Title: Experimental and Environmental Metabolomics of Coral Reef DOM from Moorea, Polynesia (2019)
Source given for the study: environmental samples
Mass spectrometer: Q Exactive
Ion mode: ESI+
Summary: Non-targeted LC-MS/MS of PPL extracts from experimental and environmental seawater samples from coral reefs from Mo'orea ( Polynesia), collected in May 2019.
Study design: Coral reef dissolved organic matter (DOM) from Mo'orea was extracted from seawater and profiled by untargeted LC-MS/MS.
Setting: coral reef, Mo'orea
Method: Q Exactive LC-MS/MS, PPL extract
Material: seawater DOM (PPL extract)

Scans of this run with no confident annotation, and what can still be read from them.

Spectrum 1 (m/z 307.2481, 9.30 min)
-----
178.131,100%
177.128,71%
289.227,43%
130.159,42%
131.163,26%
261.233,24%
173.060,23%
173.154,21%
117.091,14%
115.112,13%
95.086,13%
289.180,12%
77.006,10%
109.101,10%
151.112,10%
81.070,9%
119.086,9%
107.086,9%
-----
Tentative composition C16H35O5+. A better scan would help confirm this. Much of the strong signal is not assigned to this ion.

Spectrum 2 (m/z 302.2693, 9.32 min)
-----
302.269,100% C17H36NO3+ precursor
116.071,55% C5H10NO2+ loss of C12H26O
102.055,22% C4H8NO2+
267.196,4%
284.259,3% C17H34NO2+ loss of H2O
-----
[M+H]+ of C17H35NO3; probably CCCCCCCCCCCCCNC(C(=O)O)C(C)O or a near isomer. (p = 0.78)

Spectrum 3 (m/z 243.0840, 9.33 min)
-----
226.081,100% C15H14S+•
243.084,73% C15H15OS+ precursor
211.057,10% C14H11S+ loss of CH4O
199.133,7%
225.128,5%
183.117,4% C14H15+ loss of COS
-----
C15H15OS+; most likely C15H14OS as [M+H]+. No structure assigned. (p = 0.89).
Ranked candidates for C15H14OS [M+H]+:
- 9,9-dimethylthioxanthene 10-oxide, CC1(C)c2ccccc2S(=O)c2ccccc21 (0.10)
- 2,7-dimethyl-9H-thioxanthene 10-oxide, Cc1ccc2c(c1)Cc1cc(C)ccc1S2=O (0.07)
- 2-ethyl-8-methyldibenzothiophene 5-oxide, CCc1ccc2c(c1)-c1cc(C)ccc1S2=O (0.04)
- 1,2-dimethyl-9H-thioxanthene 10-oxide, Cc1ccc2c(c1C)Cc1ccccc1S2=O (0.04)
- other (0.75)

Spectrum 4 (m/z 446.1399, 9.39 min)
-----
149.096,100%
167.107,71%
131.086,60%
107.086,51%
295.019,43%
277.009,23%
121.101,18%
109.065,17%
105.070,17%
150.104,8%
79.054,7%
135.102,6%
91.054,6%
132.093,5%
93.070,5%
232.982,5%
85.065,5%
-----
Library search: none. No confident formula. By mass alone: 167.107 C10H15O2+, 149.096 C10H13O+, 135.102 C6H15O3+, 131.086 C10H11+, 121.101 C9H13+, 109.065 C7H9O+, 107.086 C8H11+, 105.070 C8H9+, 93.070 C7H9+, 91.054 C7H7+, 79.054 C6H7+.

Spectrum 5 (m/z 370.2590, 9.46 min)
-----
277.044,100%
250.180,90% C15H24NO2+ loss of C5H12O3
149.060,68% C9H9O2+
137.096,51% C9H13O+
187.097,26% C9H15O4+ loss of C11H21NO
96.081,21% C6H10N+
98.984,21%
147.044,15% C9H7O2+
105.034,14% C7H5O+
109.101,12% C8H13+
107.086,11% C8H11+
114.091,10% C6H12NO+
119.086,8% C9H11+
334.236,8%
155.071,7% C8H11O3+
181.123,7% C11H17O2+ loss of C9H19NO3
95.086,7% C7H11+
181.053,6%
-----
Tentative composition C20H36NO5+. (p = 0.88)

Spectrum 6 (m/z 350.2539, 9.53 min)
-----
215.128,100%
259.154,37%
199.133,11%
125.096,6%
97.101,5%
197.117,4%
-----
The ion is C17H36NO6+. Much of the strong signal is not assigned to this ion.

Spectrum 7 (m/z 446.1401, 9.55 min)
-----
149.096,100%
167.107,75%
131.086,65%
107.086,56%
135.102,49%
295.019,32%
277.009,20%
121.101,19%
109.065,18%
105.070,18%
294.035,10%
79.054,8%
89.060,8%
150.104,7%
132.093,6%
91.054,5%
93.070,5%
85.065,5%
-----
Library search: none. No confident formula. By mass alone: 167.107 C10H15O2+, 149.096 C10H13O+, 135.102 C6H15O3+, 131.086 C10H11+, 121.101 C9H13+, 109.065 C7H9O+, 107.086 C8H11+, 105.070 C8H9+, 93.070 C7H9+, 91.054 C7H7+, 89.060 C4H9O2+, 85.065 C5H9O+, 79.054 C6H7+.

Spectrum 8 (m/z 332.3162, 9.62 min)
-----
332.317,100% C19H42NO3+ precursor
122.081,61% C4H12NO3+
85.101,10% C6H13+
154.123,5% C9H16NO+ loss of C10H26O2
85.065,5% C5H9O+
86.060,5% C4H8NO+
172.133,5% C9H18NO2+ loss of C10H24O
133.029,4%
95.086,4% C7H11+
284.295,4% C18H38NO+ loss of CH4O2
118.086,4% C5H12NO2+
98.984,4%
109.101,4% C8H13+
181.122,4%
315.200,3%
81.070,3% C6H9+
107.085,3% C8H11+
121.101,3% C9H13+
-----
Tentative composition C19H42NO3+. (p = 0.67)

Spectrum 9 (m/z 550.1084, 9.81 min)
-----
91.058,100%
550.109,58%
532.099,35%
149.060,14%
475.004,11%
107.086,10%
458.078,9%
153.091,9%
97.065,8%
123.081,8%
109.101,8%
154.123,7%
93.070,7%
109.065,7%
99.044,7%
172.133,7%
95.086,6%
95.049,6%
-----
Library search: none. No confident formula. Mass differences fit H2O to 532.099. By mass alone: 172.133 C9H18NO2+, 154.123 C9H16NO+, 153.091 C9H13O2+, 123.081 C8H11O+, 109.101 C8H13+, 109.065 C7H9O+, 107.086 C8H11+, 99.044 C5H7O2+, 97.065 C6H9O+, 95.086 C7H11+, 95.049 C6H7O+, 93.070 C7H9+.

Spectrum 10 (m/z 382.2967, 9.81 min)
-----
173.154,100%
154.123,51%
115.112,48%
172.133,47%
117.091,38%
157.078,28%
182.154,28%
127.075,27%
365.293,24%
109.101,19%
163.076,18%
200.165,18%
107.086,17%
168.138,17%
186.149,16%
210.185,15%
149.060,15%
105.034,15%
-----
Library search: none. No confident formula. By mass alone: 173.154 C10H21O2+, 172.133 C9H18NO2+, 168.138 C10H18NO+, 154.123 C9H16NO+, 127.075 C7H11O2+, 117.091 C6H13O2+, 115.112 C7H15O+, 109.101 C8H13+, 107.086 C8H11+.

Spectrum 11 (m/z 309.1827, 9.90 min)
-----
139.016,100% C3H8O4P+ loss of C11H22O
197.057,41% C6H14O5P+ loss of C8H16
98.984,17% H4O4P+
99.080,11% C6H11O+
131.086,6% C10H11+ loss of C4H19O5P
133.065,6% C9H9O+ loss of C5H21O4P
-----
Tentative composition C14H30O5P+. (p = 0.59)

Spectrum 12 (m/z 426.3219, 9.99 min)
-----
154.123,100% C9H16NO+
163.076,45% C10H11O2+
172.133,41% C9H18NO2+
107.086,35% C8H11+
109.101,28% C8H13+
89.060,25%
95.086,25% C7H11+
93.070,25% C7H9+
167.107,24% C10H15O2+
199.133,21% C11H19O3+
149.096,20% C10H13O+
182.154,19% C11H20NO+
121.101,18% C9H13+
125.096,18% C8H13O+
81.070,18% C6H9+
105.034,17% C7H5O+
153.091,16% C9H13O2+
109.065,16% C7H9O+
-----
Tentative composition C24H44NO5+. A better scan would help confirm this. (p = 0.89)

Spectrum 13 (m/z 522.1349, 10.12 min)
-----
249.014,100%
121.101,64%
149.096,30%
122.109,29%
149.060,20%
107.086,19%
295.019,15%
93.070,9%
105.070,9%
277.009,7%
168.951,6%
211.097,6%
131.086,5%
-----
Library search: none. No confident formula. By mass alone: 149.096 C10H13O+, 121.101 C9H13+, 107.086 C8H11+, 105.070 C8H9+, 93.070 C7H9+.

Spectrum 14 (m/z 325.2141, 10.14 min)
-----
131.107,100% C7H15O2+ loss of C8H19O3P
213.089,77% C7H18O5P+ loss of C8H16
123.021,11% C3H8O3P+
82.989,11% H4O3P+
-----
Tentative composition C15H34O5P+. (p = 0.78)

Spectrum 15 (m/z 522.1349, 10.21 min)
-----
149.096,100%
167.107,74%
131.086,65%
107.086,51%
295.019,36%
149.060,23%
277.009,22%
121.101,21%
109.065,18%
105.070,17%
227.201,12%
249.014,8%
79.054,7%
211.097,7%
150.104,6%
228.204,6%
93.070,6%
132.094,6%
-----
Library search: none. Tentative formulas, best first: C18H30NNaO13P+ 0.20. By mass alone: 167.107 C10H15O2+, 149.096 C10H13O+, 131.086 C10H11+, 121.101 C9H13+, 109.065 C7H9O+, 107.086 C8H11+, 105.070 C8H9+, 93.070 C7H9+, 79.054 C6H7+.

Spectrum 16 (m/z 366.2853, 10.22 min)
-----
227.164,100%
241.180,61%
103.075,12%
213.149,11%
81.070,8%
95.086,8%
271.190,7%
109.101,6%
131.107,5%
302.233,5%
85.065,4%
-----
Tentative composition C18H40NO6+. A better scan would help confirm this. Much of the strong signal is not assigned to this ion.

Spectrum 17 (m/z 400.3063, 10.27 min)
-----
154.123,100% C9H16NO+
129.070,60% C10H9+
189.091,32% C12H13O2+
109.101,31% C8H13+
95.086,31% C7H11+
274.202,24% C14H28NO4+ loss of C8H14O
107.086,23% C8H11+
382.348,22%
81.070,20% C6H9+
175.076,20% C11H11O2+
249.091,19%
297.300,18%
121.101,18% C9H13+
93.070,17% C7H9+
123.117,16% C9H15+
137.096,15% C9H13O+
265.027,14%
133.101,14% C10H13+
-----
Tentative composition C22H42NO5+. (p = 0.58)

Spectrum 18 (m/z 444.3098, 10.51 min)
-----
315.180,100%
199.073,83% C6H16O5P+
299.162,66% C12H28O6P+ loss of C8H19NO
89.060,65% C4H9O2+
121.065,62% C8H9O+
133.086,51% C6H13O3+
165.091,42% C10H13O2+
399.251,38% C18H40O7P+ loss of C2H7N
427.306,30%
101.096,20% C6H13O+
209.117,19% C12H17O3+
277.216,19% C18H29O2+ loss of C2H18NO5P
233.190,17% C16H25O+
83.086,16% C6H11+
143.010,11% C2H8O5P+
147.080,10% C10H11O+
98.984,8% H4O4P+
177.112,8% C8H17O4+
-----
Tentative composition C20H47NO7P+. A better scan would help confirm this. (p = 0.79)

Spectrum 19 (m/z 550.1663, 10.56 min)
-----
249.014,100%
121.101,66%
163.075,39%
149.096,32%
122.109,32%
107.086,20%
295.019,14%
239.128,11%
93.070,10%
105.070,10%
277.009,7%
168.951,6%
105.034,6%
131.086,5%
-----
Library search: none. Tentative formulas, best first: C28H33KNO6S+ 0.09. By mass alone: 149.096 C10H13O+, 121.101 C9H13+, 107.086 C8H11+, 105.070 C8H9+, 93.070 C7H9+.

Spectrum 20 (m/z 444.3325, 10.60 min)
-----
315.180,100% C16H27O6+ loss of C8H19N
121.065,77% C8H9O+
89.060,63%
93.070,59% C7H9+
165.091,55% C10H13O2+
133.086,52%
163.075,50% C10H11O2+
237.185,49% C15H25O2+
199.073,41%
95.086,40% C7H11+
135.117,39% C10H15+
107.086,37% C8H11+
265.180,36%
112.076,33%
121.101,33% C9H13+
299.162,33%
109.101,32% C8H13+
217.123,30% C14H17O2+
-----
The ion is C24H46NO6+. A better scan would help confirm this. (p = 0.96)

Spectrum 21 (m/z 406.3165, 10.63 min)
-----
129.018,100% C5H5O4+
185.081,87% C9H13O4+
213.149,37% C12H21O3+ loss of C9H23NO3
259.154,29%
251.007,29%
137.096,22% C9H13O+
199.133,21% C11H19O3+
389.112,21%
185.117,11% C10H17O3+
109.101,10% C8H13+
95.086,8% C7H11+
81.070,7% C6H9+
157.013,6%
107.085,6% C8H11+
127.076,5% C7H11O2+
297.207,5%
153.091,5% C9H13O2+
105.034,4% C7H5O+
-----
C21H44NO6+; most likely C21H40O6 as [M+NH4]+. No structure assigned. Class: Fatty Acyls. A better scan would help confirm this. (p = 0.92).
Ranked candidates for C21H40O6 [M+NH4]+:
- CCCCOCCOCCOC(=O)CCCCCCCCCCCC(=O)O (in silico) (0.15)
- other (0.85)

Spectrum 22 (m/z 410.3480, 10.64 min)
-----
89.060,100%
85.101,43% C6H13+
229.217,20%
393.321,18% C21H45O6+ loss of NH3
131.107,14% C7H15O2+
133.086,11%
87.044,8% C4H7O2+
83.086,7% C6H11+
273.243,5%
287.259,5%
147.102,5% C7H15O3+
141.164,4% C10H21+
-----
Tentatively 2-[2-[2-[2-(2-undecoxyethoxy)ethoxy]ethoxy]ethoxy]ethanol, CCCCCCCCCCCOCCOCCOCCOCCOCCO or a related isomer (C21H44O6, [M+NH4]+). Class: Organooxygen compounds. (p = 0.51)

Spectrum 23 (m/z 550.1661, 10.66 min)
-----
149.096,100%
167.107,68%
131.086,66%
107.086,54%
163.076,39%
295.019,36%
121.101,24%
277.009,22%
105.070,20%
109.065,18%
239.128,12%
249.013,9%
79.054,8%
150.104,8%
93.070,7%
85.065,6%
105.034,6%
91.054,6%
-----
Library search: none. Tentative formulas, best first: C20H34NNaO13P+ 0.22. By mass alone: 167.107 C10H15O2+, 149.096 C10H13O+, 131.086 C10H11+, 121.101 C9H13+, 109.065 C7H9O+, 107.086 C8H11+, 105.070 C8H9+, 93.070 C7H9+, 91.054 C7H7+, 85.065 C5H9O+, 79.054 C6H7+.

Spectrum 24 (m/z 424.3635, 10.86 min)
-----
85.101,100% C6H13+
89.060,92%
273.243,25%
141.164,16% C10H21+
407.337,15% C22H47O6+ loss of NH3
185.190,15% C12H25O+
133.086,14%
229.216,13% C14H29O2+ loss of C8H21NO4
83.086,12% C6H11+
87.044,11% C4H7O2+
99.117,10% C7H15+
117.091,10% C6H13O2+
131.107,9% C7H15O2+
87.081,6% C5H11O+
175.133,6% C9H19O3+
287.258,5%
163.076,5%
103.075,4% C5H11O2+
-----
[M+NH4]+ of C22H46O6; probably Laureth-5, CCCCCCCCCCCCOCCOCCOCCOCCOCCO or a near isomer. (p = 0.71)

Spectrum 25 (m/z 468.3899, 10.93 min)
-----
89.060,100%
133.086,69%
283.175,68% C12H27O7+ loss of C12H27N
149.060,40% C9H9O2+
285.206,29%
199.133,22% C11H19O3+
177.112,21%
105.034,15% C7H5O+
85.101,14% C6H13+
195.123,8% C8H19O5+
163.075,6% C10H11O2+
109.101,5% C8H13+
99.081,4% C6H11O+
81.070,4% C6H9+
239.148,4%
95.086,4% C7H11+
107.086,4% C8H11+
-----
C24H54NO7+; most likely C24H50O7 as [M+NH4]+. No structure assigned. (p = 0.79).
Ranked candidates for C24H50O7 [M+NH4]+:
- Hexaethylene glycol monododecyl ether, CCCCCCCCCCCCOCCOCCOCCOCCOCCOCCO (0.38)
- CCCCCCCCCCC(C)OCCOCCOCCOCCOCCOCCO (in silico) (0.05)
- other (0.57)
